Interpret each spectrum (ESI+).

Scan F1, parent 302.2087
86.0945: 557 | 110.0710: 126 C5H8N3+ | 116.0734: 132 | 120.0652: 126 C4H10NO3+ | 125.0688: 82 | 129.1022: 209 C6H13N2O+ | 132.0992: 159 | 138.0915: 110 C8H12NO+ | 143.1184: 999 C7H15N2O+ | 156.0856: 99 | 171.0767: 143 C7H11N2O3+ | 171.1135: 903 C8H15N2O2+ | 183.1125: 148 C9H15N2O2+ | 185.1353: 137 | 195.1145: 110 | 207.9987: 82 | 215.0864: 82 | 221.1092: 99 | 229.0742: 91 | 231.1688: 200 | 237.0297: 93 | 237.2137: 104 | 252.1181: 99 | 263.1020: 82 | 283.1169: 93 | 284.1817: 82 | 285.1005: 118 | 285.1401: 85.
Assignment: C14H28N3O4+; most likely C14H27N3O4 as [M+H]+. No structure assigned. This scan alone may not settle the call. tR 135 s.
Chance of each structure for C14H27N3O4 [M+H]+: 0.16 Ala-Leu-Val, CC(C)CC(NC(=O)C(C)N)C(=O)NC(C(=O)O)C(C)C; 0.08 Ala-Ile-Val, CCC(C)C(NC(=O)C(C)N)C(=O)NC(C(=O)O)C(C)C; 0.03 Ala-Val-Leu, CC(C)CC(NC(=O)C(NC(=O)C(C)N)C(C)C)C(=O)O; 0.73 other

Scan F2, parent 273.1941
83.0840: 24 | 86.0958: 71 C5H12N+ | 112.0790: 29 | 116.0732: 32 | 127.1299: 24 | 129.1006: 28 | 135.0754: 23 | 137.0835: 21 | 141.1157: 36 | 156.0522: 27 | 160.1090: 325 C6H14N3O2+ | 161.0671: 29 C4H9N4O3+ | 161.1055: 21 | 168.1394: 255 C10H18NO+ | 174.1123: 36 C8H16NO3+ loss of C4H9N3 | 178.0489: 26 | 181.0709: 24 | 198.0808: 27 | 210.1626: 31 | 213.1570: 28 | 214.1463: 287 | 215.1484: 44 | 235.1084: 21 | 240.1271: 29 | 244.1796: 27 | 247.1693: 24 | 270.1557: 27 | 273.1917: 999 precursor.
Assignment: C12H25N4O3+; most likely C12H24N4O3 as [M+H]+. No structure assigned. This scan alone may not settle the call. tR 136 s.
Chance of each structure for C12H24N4O3 [M+H]+: 0.11 CCC(C)C(NC(=O)CCCCNC(=N)N)C(=O)O (in silico); 0.07 CC(C)CC(NC(=O)CCCCNC(=N)N)C(=O)O (in silico); 0.82 other

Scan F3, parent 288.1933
86.0951: 245 | 101.0591: 39 | 102.0530: 47 | 116.0686: 178 | 120.0810: 192 C8H10N+ | 124.0751: 43 C7H10NO+ | 127.1022: 38 | 129.1017: 626 C6H13N2O+ | 130.1049: 56 | 132.1012: 314 C6H14NO2+ | 139.0440: 49 | 143.1171: 294 | 144.0698: 49 | 157.0724: 54 | 157.0970: 999 C7H13N2O2+ | 158.1006: 61 | 171.1163: 217 | 173.9685: 40 | 182.0961: 58 | 189.1235: 91 C8H17N2O3+ loss of C5H9NO | 199.0903: 71 | 202.1104: 38 | 231.1700: 88 C11H23N2O3+ loss of C2H3NO | 235.1470: 47 | 248.0589: 39 | 266.1644: 45 | 286.1740: 74 | 288.1924: 263 precursor.
Assignment: C13H26N3O4+; most likely C13H25N3O4 as [M+H]+. No structure assigned. This scan alone may not settle the call. tR 137 s.
Chance of each structure for C13H25N3O4 [M+H]+: 0.10 Gly-Val-Leu, CC(C)CC(NC(=O)C(NC(=O)CN)C(C)C)C(=O)O; 0.05 Val-Gly-Ile, CCC(C)C(NC(=O)CNC(=O)C(N)C(C)C)C(=O)O; 0.03 Gly-Val-Ile, CCC(C)C(NC(=O)C(NC(=O)CN)C(C)C)C(=O)O; 0.82 other

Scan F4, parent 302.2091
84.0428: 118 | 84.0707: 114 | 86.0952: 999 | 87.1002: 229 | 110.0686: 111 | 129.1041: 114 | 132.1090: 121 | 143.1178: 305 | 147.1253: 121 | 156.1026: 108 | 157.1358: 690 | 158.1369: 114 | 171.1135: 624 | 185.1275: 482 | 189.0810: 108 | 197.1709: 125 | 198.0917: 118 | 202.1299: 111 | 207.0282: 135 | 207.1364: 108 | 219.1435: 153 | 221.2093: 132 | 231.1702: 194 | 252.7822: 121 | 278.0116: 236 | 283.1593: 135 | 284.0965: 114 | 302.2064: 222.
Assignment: Ion formula C14H28N3O4+; adduct and structure open. This scan alone may not settle the call. tR 138 s.

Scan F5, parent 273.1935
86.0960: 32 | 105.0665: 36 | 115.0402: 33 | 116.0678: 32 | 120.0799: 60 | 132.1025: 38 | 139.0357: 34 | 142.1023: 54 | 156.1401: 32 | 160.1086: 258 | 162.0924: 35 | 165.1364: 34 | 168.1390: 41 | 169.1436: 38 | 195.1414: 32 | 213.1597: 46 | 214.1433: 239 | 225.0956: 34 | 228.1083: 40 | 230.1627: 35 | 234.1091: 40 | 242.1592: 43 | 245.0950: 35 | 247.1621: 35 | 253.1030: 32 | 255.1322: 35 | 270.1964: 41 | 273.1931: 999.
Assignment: Ion formula C12H25N4O3+; adduct and structure open. This scan alone may not settle the call. tR 138 s.

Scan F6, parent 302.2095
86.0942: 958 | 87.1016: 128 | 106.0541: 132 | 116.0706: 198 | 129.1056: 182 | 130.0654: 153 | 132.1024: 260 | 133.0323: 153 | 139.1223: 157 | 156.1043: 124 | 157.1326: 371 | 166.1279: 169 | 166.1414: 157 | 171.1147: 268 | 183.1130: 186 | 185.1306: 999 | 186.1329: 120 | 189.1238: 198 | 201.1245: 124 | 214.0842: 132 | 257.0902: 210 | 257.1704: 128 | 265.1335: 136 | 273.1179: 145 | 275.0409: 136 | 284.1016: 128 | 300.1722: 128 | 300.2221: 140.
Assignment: Ion formula C14H28N3O4+; adduct and structure open. This scan alone may not settle the call. Some main peaks are unassigned, so the spectrum may be mixed. tR 139 s.

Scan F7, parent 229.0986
85.0963: 13 | 86.0937: 11 | 93.0711: 11 | 98.9729: 12 | 101.0563: 17 | 122.0987: 11 | 124.8303: 12 | 131.0043: 11 | 141.0013: 15 | 142.0641: 14 | 154.0849: 12 | 172.0634: 19 | 182.0847: 69 C12H10N2+• | 183.0922: 437 C12H11N2+ loss of CH2O2 | 184.0533: 13 | 184.0935: 19 | 184.1348: 20 | 185.0913: 24 | 186.9536: 22 | 188.9696: 13 | 196.1340: 12 | 203.1297: 28 | 206.0746: 12 | 207.1219: 14 | 209.0114: 15 | 217.1094: 20 | 226.7810: 20 | 229.0982: 999 precursor.
Assignment: Tentatively CC1=NC(C(=O)O)Cc2c1[nH]c1ccccc21 (C13H12N2O2, [M+H]+). This scan alone may not settle the call. tR 140 s.
Chance of each structure for C13H12N2O2 [M+H]+: 0.67 CC1=NC(C(=O)O)Cc2c1[nH]c1ccccc21; 0.33 other

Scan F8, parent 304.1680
86.0937: 168 | 101.0714: 108 C4H9N2O+ | 114.0117: 99 | 116.0675: 141 | 117.0717: 214 | 121.0787: 95 | 130.0657: 171 C9H8N+ | 132.0803: 256 C9H10N+ | 144.0829: 427 | 146.0628: 223 | 159.0930: 427 C10H11N2+ | 166.0870: 105 C9H12NO2+ | 170.0567: 148 C6H8N3O3+ | 182.0609: 102 | 185.1386: 145 | 188.0719: 601 C11H10NO2+ | 197.1326: 204 C15H17+ | 205.0902: 141 C15H11N+• | 207.0048: 102 | 215.1146: 112 | 228.1259: 112 C14H16N2O+• | 241.1573: 125 C15H19N3+• | 242.1465: 197 | 287.1385: 545 C16H19N2O3+ loss of NH3 | 288.1121: 99 | 296.8384: 141 | 302.1929: 220 | 304.1659: 999 precursor.
Assignment: [M+H]+ of C16H21N3O3; a weak lead is Val-trp, CC(C)C(N)C(=O)NC(Cc1c[nH]c2ccccc12)C(=O)O or something close to it. This scan alone may not settle the call. tR 141 s.
Chance of each structure for C16H21N3O3 [M+H]+: 0.42 Val-trp, CC(C)C(N)C(=O)NC(Cc1c[nH]c2ccccc12)C(=O)O; 0.16 2-(2-aminopentanoylamino)-3-(1H-indol-3-yl)propanoic acid, CCCC(N)C(=O)NC(Cc1c[nH]c2ccccc12)C(=O)O; 0.05 tryptophylvaline, CC(C)C(NC(=O)C(N)Cc1c[nH]c2ccccc12)C(=O)O; 0.37 other

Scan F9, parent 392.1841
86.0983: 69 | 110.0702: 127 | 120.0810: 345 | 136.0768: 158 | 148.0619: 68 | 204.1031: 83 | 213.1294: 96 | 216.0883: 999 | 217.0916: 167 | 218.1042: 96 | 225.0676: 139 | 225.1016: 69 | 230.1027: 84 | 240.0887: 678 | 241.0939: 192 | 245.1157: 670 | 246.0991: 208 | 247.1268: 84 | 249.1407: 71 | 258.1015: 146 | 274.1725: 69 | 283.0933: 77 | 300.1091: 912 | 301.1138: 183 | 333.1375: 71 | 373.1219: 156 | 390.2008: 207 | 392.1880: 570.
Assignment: By mass alone: 136.0768 C8H10NO+, 120.0810 C8H10N+. tR 142 s.

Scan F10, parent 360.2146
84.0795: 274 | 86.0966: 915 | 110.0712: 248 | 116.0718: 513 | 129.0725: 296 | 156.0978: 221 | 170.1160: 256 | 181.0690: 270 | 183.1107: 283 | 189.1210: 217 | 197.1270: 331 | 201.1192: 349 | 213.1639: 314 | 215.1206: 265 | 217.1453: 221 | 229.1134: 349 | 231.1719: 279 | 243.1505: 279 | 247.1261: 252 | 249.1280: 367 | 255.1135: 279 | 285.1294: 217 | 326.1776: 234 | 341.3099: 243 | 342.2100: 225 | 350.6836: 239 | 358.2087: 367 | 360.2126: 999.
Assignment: Ion formula C16H30N3O6+; adduct and structure open. This scan alone may not settle the call. tR 142 s.

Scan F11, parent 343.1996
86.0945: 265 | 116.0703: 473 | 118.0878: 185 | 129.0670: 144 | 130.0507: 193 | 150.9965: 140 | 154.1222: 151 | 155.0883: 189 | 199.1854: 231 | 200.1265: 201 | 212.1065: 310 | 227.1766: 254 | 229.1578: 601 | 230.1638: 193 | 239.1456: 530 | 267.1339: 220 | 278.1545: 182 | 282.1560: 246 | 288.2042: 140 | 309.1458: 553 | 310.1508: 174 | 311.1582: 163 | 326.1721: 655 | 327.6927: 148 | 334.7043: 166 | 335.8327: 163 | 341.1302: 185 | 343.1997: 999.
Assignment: Ion formula C15H27N4O5+; adduct and structure open. This scan alone may not settle the call. tR 143 s.

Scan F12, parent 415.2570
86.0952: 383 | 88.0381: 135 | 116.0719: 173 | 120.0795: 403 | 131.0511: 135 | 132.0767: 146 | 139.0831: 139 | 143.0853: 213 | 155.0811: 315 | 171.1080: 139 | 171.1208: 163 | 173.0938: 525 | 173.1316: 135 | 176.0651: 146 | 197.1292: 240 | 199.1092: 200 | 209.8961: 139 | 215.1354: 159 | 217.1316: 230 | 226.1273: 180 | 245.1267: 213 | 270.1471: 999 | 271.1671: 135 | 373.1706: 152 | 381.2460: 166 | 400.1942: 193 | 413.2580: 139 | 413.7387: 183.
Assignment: By mass alone: 143.0853 C11H11+, 116.0719 C5H10NO2+. tR 143 s.

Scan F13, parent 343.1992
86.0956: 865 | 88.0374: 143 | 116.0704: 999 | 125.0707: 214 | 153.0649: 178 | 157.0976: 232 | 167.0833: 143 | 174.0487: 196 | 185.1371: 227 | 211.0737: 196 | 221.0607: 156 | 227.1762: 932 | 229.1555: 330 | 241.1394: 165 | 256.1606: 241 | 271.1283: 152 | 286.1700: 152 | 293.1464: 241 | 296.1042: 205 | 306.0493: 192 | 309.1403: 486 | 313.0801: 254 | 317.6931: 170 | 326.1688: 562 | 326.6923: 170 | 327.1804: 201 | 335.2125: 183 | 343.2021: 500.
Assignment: Tentative formulas, best first: C15H27N4O5+ (score 0.52, explains 47%). If right, neutral C15H26N4O5, [M+H]+. If C15H27N4O5+: fragment formulas: 271.1283 C12H19N2O5+, 229.1555 C11H21N2O3+, 227.1762 C12H23N2O2+, 157.0976 C7H13N2O2+, 125.0707 C6H9N2O+, 116.0704 C5H10NO2+, 86.0956 C5H12N+. tR 144 s.

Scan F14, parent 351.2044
86.0952: 119 | 104.0509: 31 | 110.0706: 29 | 116.0716: 87 C5H10NO2+ | 120.0799: 42 | 123.0246: 32 | 123.0550: 999 C6H7N2O+ | 124.0551: 49 | 136.0744: 57 | 144.0758: 40 | 170.0607: 50 C11H8NO+ | 193.0979: 58 C10H13N2O2+ | 208.1163: 38 | 208.1457: 94 C11H18N3O+ | 218.1110: 29 | 219.0815: 36 | 221.0919: 87 C11H13N2O3+ | 227.1121: 29 | 229.1538: 49 C11H21N2O3+ | 235.1101: 43 | 236.1414: 474 | 237.1452: 129 | 243.1550: 27 | 251.1116: 50 | 261.1680: 38 | 341.1451: 43 | 346.8514: 29 | 351.2025: 454 precursor.
Assignment: Best ion formula, uncertain: C17H27N4O4+. tR 144 s.

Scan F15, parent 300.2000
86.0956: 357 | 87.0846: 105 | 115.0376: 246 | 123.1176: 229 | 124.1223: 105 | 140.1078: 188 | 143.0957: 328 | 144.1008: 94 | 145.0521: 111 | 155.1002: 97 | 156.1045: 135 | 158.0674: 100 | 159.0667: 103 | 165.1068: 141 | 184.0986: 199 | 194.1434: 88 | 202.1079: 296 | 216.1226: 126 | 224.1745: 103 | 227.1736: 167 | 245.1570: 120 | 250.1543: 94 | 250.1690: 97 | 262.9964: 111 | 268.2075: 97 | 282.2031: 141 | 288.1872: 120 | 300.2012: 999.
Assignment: By mass alone: 140.1078 C8H14NO+, 123.1176 C9H15+, 86.0956 C5H12N+. tR 144 s.

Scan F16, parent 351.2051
86.0950: 79 | 116.0689: 86 | 120.0811: 21 | 123.0557: 748 C6H7N2O+ | 124.0565: 65 | 136.0769: 51 C8H10NO+ | 170.0580: 25 | 175.1187: 23 | 208.1447: 160 C11H18N3O+ | 221.0925: 40 | 229.1565: 54 C11H21N2O3+ | 236.1409: 999 C12H18N3O2+ | 237.1410: 102 | 329.1295: 22 | 349.1674: 25 | 349.2728: 26 | 351.2042: 819 precursor.
Assignment: Best ion formula, uncertain: C17H27N4O4+. tR 145 s.

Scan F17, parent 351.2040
81.0441: 20 | 84.0438: 25 | 86.0954: 37 | 110.0694: 33 | 116.0700: 118 C5H10NO2+ | 123.0551: 897 C6H7N2O+ | 124.0586: 51 | 129.1022: 38 | 136.0752: 21 | 181.1437: 22 | 193.0940: 24 | 208.1463: 165 | 209.1511: 23 | 214.1235: 23 | 221.0889: 22 | 229.1582: 55 | 234.0736: 30 | 235.1078: 22 | 236.1402: 999 C12H18N3O2+ | 237.1439: 92 | 238.1467: 30 | 272.1682: 21 | 341.1451: 21 | 342.1599: 26 | 349.1739: 31 | 349.2155: 22 | 349.6633: 23 | 351.2044: 996 precursor.
Assignment: Best ion formula, uncertain: C17H27N4O4+. tR 146 s.

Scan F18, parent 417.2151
116.0704: 312 C5H10NO2+ | 120.0813: 160 C8H10N+ | 143.1174: 54 C7H15N2O+ | 155.0805: 125 | 170.0842: 57 | 173.0937: 516 | 203.0964: 87 | 217.1305: 215 C8H17N4O3+ | 219.1337: 67 | 226.1004: 60 | 229.1294: 67 C9H17N4O3+ | 245.1318: 236 C19H17+ | 270.1460: 658 C12H20N3O4+ | 287.1471: 67 C12H21N3O5+• | 302.1558: 140 | 303.1262: 111 | 303.1753: 55 | 331.1446: 55 | 352.0758: 57 | 354.0210: 54 | 356.1756: 73 C20H24N2O4+• | 364.1321: 64 | 373.1681: 64 | 389.8659: 55 | 409.1815: 58 | 415.2220: 114 | 415.2502: 77 | 417.2148: 999 precursor.
Assignment: C21H29N4O5+; most likely C21H28N4O5 as [M+H]+. No structure assigned. tR 146 s.
Chance of each structure for C21H28N4O5 [M+H]+: 0.21 NC(Cc1ccccc1)C(=O)N1CCCC1C(=O)NCC(=O)N1CCCC1C(=O)O; 0.10 O=C(O)CNC(=O)C1CCCN1C(=O)C(Cc1ccccc1)NC(=O)C1CCCN1; 0.05 O=C(NC(Cc1ccccc1)C(=O)NCC(=O)N1CCCC1C(=O)O)C1CCCN1 (in silico); 0.64 other

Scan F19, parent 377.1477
120.0804: 162 C8H10N+ | 126.0914: 61 C7H12NO+ | 130.0509: 55 C5H8NO3+ | 139.0752: 69 C8H11O2+ | 172.0862: 73 | 175.0879: 96 C10H11N2O+ | 182.1175: 84 C10H16NO2+ | 198.0679: 142 | 200.0845: 89 C13H12O2+• | 200.1398: 78 | 205.0970: 69 C11H13N2O2+ | 217.1008: 59 | 243.0870: 392 | 249.1239: 68 C13H17N2O3+ | 261.1639: 167 | 267.1141: 57 C16H15N2O2+ | 287.0905: 57 | 288.8396: 61 | 301.0801: 75 | 337.1708: 57 | 352.6910: 68 | 355.1919: 71 | 359.1346: 85 C17H19N4O5+ loss of H2O | 359.1949: 100 | 367.6986: 84 | 375.1645: 119 | 375.2568: 109 | 377.1476: 999 precursor.
Assignment: Tentatively Riboflavin, Cc1cc2nc3c(=O)[nH]c(=O)nc-3n(CC(O)C(O)C(O)CO)c2cc1C (C17H20N4O6, [M+H]+). Class: Pteridines and derivatives. tR 146 s.
Chance of each structure for C17H20N4O6 [M+H]+: 0.58 Riboflavin, Cc1cc2nc3c(=O)[nH]c(=O)nc-3n(CC(O)C(O)C(O)CO)c2cc1C; 0.07 Cc1ccc2c(nc3c(=O)[nH]c(=O)nc-3n2CC(O)C(O)C(O)CO)c1C; 0.35 other

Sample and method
Organism: Mus musculus
MS platform: maXis
Preparation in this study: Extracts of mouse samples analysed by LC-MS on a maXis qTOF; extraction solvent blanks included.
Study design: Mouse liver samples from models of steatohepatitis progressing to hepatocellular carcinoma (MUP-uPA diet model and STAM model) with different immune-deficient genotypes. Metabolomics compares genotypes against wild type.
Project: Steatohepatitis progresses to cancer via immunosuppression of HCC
Keywords: HCC, NAFLD, NASH
